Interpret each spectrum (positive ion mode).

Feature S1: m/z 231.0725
55.935 9.5
70.066 2.1
81.071 2.9
86.024 7.4 C3H4NO2+
88.969 2.8
90.948 3.0
91.055 2.2
97.029 2.2
98.985 3.7
105.071 2.3
113.035 21.0 C4H5N2O2+
113.964 3.9
116.072 2.1
118.087 3.1
128.951 17.3
135.945 2.7
142.018 2.5
145.061 3.7
146.962 9.9
156.041 100.0 C5H6N3O3+ loss of C2H5NO2
158.962 2.5
161.961 9.5
179.972 3.8
185.039 2.8
188.067 15.9 C6H10N3O4+ loss of HNCO
199.047 6.9 C6H7N4O4+ loss of CH4O
203.035 3.2
207.967 2.5
Interpretation: Tentative composition C7H11N4O5+. This spectrum alone may not be enough to confirm it. RT = 25 s.
Chance of each structure for C7H10N4O5 [M+H]+: 4,5-dimethoxy-7,9-dihydro-3H-purine-2,6,8-trione, COC12NC(=O)NC(=O)C1(OC)NC(=O)N2, p=0.19; COC1(C(=O)NC(N)=O)NC(=O)N(C)C1=O, p=0.03; other, p=0.78

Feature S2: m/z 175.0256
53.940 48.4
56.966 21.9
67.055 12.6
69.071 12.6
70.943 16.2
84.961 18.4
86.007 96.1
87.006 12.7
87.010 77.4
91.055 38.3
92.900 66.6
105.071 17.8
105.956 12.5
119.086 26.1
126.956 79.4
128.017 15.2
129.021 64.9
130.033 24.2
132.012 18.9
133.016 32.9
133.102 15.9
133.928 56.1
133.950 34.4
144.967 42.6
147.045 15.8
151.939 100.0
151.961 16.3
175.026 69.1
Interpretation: The ion is C6H8NO3S+. The selected precursor is its M+1 isotope peak. RT = 92 s

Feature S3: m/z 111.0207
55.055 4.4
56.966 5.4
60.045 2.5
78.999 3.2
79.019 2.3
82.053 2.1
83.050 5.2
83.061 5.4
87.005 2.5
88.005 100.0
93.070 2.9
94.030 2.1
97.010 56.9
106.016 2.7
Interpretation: No confident match or formula. RT = 112 s

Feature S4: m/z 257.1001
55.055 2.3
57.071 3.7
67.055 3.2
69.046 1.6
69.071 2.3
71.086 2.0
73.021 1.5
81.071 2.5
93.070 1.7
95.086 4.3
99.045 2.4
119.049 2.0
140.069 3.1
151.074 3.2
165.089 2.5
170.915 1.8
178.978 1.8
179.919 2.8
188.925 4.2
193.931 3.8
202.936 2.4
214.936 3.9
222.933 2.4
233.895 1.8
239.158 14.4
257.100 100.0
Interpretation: Fragments with one fitting formula: 99.045 C5H7O2+, 95.086 C7H11+, 93.070 C7H9+, 81.071 C6H9+, 71.086 C5H11+, 69.071 C5H9+, 67.055 C5H7+, 57.071 C4H9+, 55.055 C4H7+. RT = 134 s

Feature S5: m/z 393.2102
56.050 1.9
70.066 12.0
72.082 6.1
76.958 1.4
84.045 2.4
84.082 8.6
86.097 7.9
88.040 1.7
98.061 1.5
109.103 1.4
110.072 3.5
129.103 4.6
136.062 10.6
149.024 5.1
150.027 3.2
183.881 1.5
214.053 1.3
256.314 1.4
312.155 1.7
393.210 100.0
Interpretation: Fragments with one fitting formula: 110.072 C5H8N3+, 98.061 C5H8NO+, 88.040 C3H6NO2+, 86.097 C5H12N+, 84.082 C5H10N+, 84.045 C4H6NO+, 72.082 C4H10N+, 70.066 C4H8N+, 56.050 C3H6N+. Commonly read as 110.072 (histidine immonium), 86.097 (leucine or isoleucine immonium), 84.082 (lysine or pipecolate immonium), though other structures fit. RT = 135 s

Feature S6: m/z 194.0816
58.066 26.2 C3H8N+
59.050 4.0 C3H7O+
59.074 2.1
76.040 41.1 C2H6NO2+
91.055 81.9 C7H7+ benzyl/tropylium
107.050 18.4 C7H7O+ loss of C3H5NO2
120.081 2.8
135.045 100.0 C8H7O2+ loss of C2H5NO
152.098 2.3
170.973 2.4
Interpretation: Likely Phenylacetylglycine, O=C(O)CNC(=O)Cc1ccccc1 (C10H11NO3, [M+H]+). RT = 135 s.
Chance of each structure for C10H11NO3 [M+H]+: Phenylacetylglycine, O=C(O)CNC(=O)Cc1ccccc1, p=0.89; other, p=0.11

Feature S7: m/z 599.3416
56.051 4.2 C3H6N+
60.045 3.4
64.036 2.9
69.071 3.5
70.066 100.0 C4H8N+
72.082 23.8 C4H10N+
74.061 4.8 C3H8NO+
84.045 12.4 C4H6NO+
84.082 38.9 C5H10N+
85.085 3.2
86.097 50.9 C5H12N+
102.056 4.1 C4H8NO2+
110.072 13.5 C5H8N3+
120.081 10.0 C8H10N+
129.103 20.9 C6H13N2O+
141.103 21.2 C7H13N2O+
161.837 3.6
169.098 19.9 C8H13N2O2+
201.125 6.0 C9H17N2O3+
282.182 7.5 C14H24N3O3+
309.066 3.7
326.173 3.9
326.688 3.5
371.230 18.8
397.208 9.5
410.763 4.0
526.219 3.0
576.841 3.5
Interpretation: Likely formula C27H46N6O9 ([M+H]+, ion C27H47N6O9+). A better scan would help confirm this. RT = 141 s

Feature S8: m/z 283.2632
55.055 19.3 C4H7+
57.071 26.0 C4H9+
67.055 18.5 C5H7+
69.071 30.0 C5H9+
71.086 15.6 C5H11+
79.055 10.6 C6H7+
81.071 21.7 C6H9+
83.086 17.0 C6H11+
85.102 7.0 C6H13+
91.055 64.5 C7H7+
93.071 13.9 C7H9+
95.086 24.1 C7H11+
97.066 10.2 C6H9O+
97.102 15.3 C7H13+
105.070 7.3 C8H9+
107.086 13.8 C8H11+
109.101 9.4 C8H13+
111.081 6.9 C7H11O+
120.045 41.0
121.102 14.2 C9H13+
135.117 10.9 C10H15+
136.076 17.9
137.072 100.0
208.885 7.3
247.242 10.1
255.114 14.9
265.217 7.1
283.264 16.1 C18H35O2+ precursor
Interpretation: The ion is C18H35O2+. RT = 141 s

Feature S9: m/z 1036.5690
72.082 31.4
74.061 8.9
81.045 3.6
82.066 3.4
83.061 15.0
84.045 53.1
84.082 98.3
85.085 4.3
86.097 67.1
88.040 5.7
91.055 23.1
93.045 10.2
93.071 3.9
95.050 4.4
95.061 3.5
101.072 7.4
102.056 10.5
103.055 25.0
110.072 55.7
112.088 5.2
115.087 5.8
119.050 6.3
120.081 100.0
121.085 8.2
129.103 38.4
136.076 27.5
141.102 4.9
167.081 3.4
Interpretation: Fragments with one fitting formula: 136.076 C8H10NO+, 129.103 C6H13N2O+, 120.081 C8H10N+, 115.087 C5H11N2O+, 112.088 C5H10N3+, 110.072 C5H8N3+, 103.055 C8H7+, 102.056 C4H8NO2+, 101.072 C4H9N2O+, 93.045 C5H5N2+, 91.055 C7H7+, 88.040 C3H6NO2+, 86.097 C5H12N+, 84.082 C5H10N+, 84.045 C4H6NO+, 83.061 C4H7N2+, 74.061 C3H8NO+, 72.082 C4H10N+. Commonly read as 136.076 (tyrosine immonium), 120.081 (phenylalanine immonium), 110.072 (histidine immonium), though other structures fit. RT = 147 s

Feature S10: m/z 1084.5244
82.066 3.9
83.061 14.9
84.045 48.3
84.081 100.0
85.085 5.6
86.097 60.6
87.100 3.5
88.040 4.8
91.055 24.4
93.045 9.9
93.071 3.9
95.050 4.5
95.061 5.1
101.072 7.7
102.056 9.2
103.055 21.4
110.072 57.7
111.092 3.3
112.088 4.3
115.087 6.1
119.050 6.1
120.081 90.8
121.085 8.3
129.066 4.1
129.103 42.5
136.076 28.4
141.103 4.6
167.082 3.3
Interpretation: Fragments with one fitting formula: 120.081 C8H10N+, 115.087 C5H11N2O+, 110.072 C5H8N3+, 103.055 C8H7+, 102.056 C4H8NO2+, 101.072 C4H9N2O+, 95.061 C5H7N2+, 93.045 C5H5N2+, 91.055 C7H7+, 86.097 C5H12N+, 84.081 C5H10N+, 84.045 C4H6NO+, 83.061 C4H7N2+. Commonly read as 120.081 (phenylalanine immonium), 110.072 (histidine immonium), 91.055 (benzyl or tropylium), though other structures fit. RT = 147 s

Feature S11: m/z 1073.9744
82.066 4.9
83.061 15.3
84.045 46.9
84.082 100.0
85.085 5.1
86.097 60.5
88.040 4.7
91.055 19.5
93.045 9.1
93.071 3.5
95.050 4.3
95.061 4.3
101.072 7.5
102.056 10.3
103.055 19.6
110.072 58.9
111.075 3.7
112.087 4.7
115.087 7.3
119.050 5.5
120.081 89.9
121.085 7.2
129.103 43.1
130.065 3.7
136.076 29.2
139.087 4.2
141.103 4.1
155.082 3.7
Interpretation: Fragments with one fitting formula: 136.076 C8H10NO+, 129.103 C6H13N2O+, 120.081 C8H10N+, 115.087 C5H11N2O+, 110.072 C5H8N3+, 103.055 C8H7+, 102.056 C4H8NO2+, 101.072 C4H9N2O+, 93.045 C5H5N2+, 91.055 C7H7+, 86.097 C5H12N+, 84.082 C5H10N+, 84.045 C4H6NO+, 83.061 C4H7N2+. Commonly read as 136.076 (tyrosine immonium), 120.081 (phenylalanine immonium), 110.072 (histidine immonium), though other structures fit. RT = 147 s

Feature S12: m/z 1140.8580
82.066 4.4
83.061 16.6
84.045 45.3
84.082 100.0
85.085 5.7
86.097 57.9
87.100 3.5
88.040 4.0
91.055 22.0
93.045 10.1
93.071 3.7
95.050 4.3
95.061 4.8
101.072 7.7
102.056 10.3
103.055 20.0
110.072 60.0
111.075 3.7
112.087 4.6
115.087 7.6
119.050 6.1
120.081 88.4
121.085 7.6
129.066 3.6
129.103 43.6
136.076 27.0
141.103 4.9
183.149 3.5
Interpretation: Fragments with one fitting formula: 136.076 C8H10NO+, 129.103 C6H13N2O+, 120.081 C8H10N+, 115.087 C5H11N2O+, 110.072 C5H8N3+, 103.055 C8H7+, 102.056 C4H8NO2+, 101.072 C4H9N2O+, 93.045 C5H5N2+, 91.055 C7H7+, 86.097 C5H12N+, 84.082 C5H10N+, 84.045 C4H6NO+, 83.061 C4H7N2+. Commonly read as 136.076 (tyrosine immonium), 120.081 (phenylalanine immonium), 110.072 (histidine immonium), though other structures fit. RT = 148 s

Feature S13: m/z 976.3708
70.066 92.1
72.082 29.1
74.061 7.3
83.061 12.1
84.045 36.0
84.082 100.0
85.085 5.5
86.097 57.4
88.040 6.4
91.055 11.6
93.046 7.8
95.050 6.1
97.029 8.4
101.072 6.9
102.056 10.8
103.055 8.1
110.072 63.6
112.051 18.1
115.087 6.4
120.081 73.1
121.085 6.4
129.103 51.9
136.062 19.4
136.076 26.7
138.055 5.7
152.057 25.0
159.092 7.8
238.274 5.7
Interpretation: Fragments with one fitting formula: 159.092 C10H11N2+, 136.076 C8H10NO+, 136.062 C5H6N5+, 120.081 C8H10N+, 115.087 C5H11N2O+, 112.051 C4H6N3O+, 110.072 C5H8N3+, 103.055 C8H7+, 102.056 C4H8NO2+, 101.072 C4H9N2O+, 97.029 C5H5O2+, 95.050 C6H7O+, 93.046 C5H5N2+, 91.055 C7H7+, 88.040 C3H6NO2+, 86.097 C5H12N+, 84.082 C5H10N+, 84.045 C4H6NO+, 83.061 C4H7N2+, 74.061 C3H8NO+, 72.082 C4H10N+, 70.066 C4H8N+. Commonly read as 136.076 (tyrosine immonium), 136.062 (protonated adenine), 120.081 (phenylalanine immonium), though other structures fit. RT = 149 s

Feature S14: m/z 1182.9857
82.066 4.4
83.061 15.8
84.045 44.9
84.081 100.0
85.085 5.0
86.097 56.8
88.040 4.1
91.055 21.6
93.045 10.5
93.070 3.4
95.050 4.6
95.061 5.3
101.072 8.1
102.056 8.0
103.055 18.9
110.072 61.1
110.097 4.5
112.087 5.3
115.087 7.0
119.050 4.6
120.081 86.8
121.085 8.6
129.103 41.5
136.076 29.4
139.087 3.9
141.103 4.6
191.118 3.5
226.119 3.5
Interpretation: Fragments with one fitting formula: 120.081 C8H10N+, 115.087 C5H11N2O+, 112.087 C5H10N3+, 110.072 C5H8N3+, 103.055 C8H7+, 102.056 C4H8NO2+, 101.072 C4H9N2O+, 95.061 C5H7N2+, 93.045 C5H5N2+, 91.055 C7H7+, 86.097 C5H12N+, 84.081 C5H10N+, 84.045 C4H6NO+, 83.061 C4H7N2+. Commonly read as 120.081 (phenylalanine immonium), 110.072 (histidine immonium), 91.055 (benzyl or tropylium), though other structures fit. RT = 149 s

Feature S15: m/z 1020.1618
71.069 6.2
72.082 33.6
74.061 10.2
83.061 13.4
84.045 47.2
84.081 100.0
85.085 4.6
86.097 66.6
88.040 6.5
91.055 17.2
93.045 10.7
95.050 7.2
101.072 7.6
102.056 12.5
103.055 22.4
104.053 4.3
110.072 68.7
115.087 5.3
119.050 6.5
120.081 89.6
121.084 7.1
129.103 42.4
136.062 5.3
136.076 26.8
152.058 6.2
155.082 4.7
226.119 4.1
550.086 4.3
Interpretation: Fragments with one fitting formula: 136.062 C5H6N5+, 120.081 C8H10N+, 115.087 C5H11N2O+, 110.072 C5H8N3+, 103.055 C8H7+, 102.056 C4H8NO2+, 101.072 C4H9N2O+, 95.050 C6H7O+, 93.045 C5H5N2+, 91.055 C7H7+, 88.040 C3H6NO2+, 86.097 C5H12N+, 84.081 C5H10N+, 84.045 C4H6NO+, 83.061 C4H7N2+, 74.061 C3H8NO+, 72.082 C4H10N+. Commonly read as 120.081 (phenylalanine immonium), 110.072 (histidine immonium), 91.055 (benzyl or tropylium), though other structures fit. RT = 150 s

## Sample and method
MS platform: Q Exactive Plus
Preparation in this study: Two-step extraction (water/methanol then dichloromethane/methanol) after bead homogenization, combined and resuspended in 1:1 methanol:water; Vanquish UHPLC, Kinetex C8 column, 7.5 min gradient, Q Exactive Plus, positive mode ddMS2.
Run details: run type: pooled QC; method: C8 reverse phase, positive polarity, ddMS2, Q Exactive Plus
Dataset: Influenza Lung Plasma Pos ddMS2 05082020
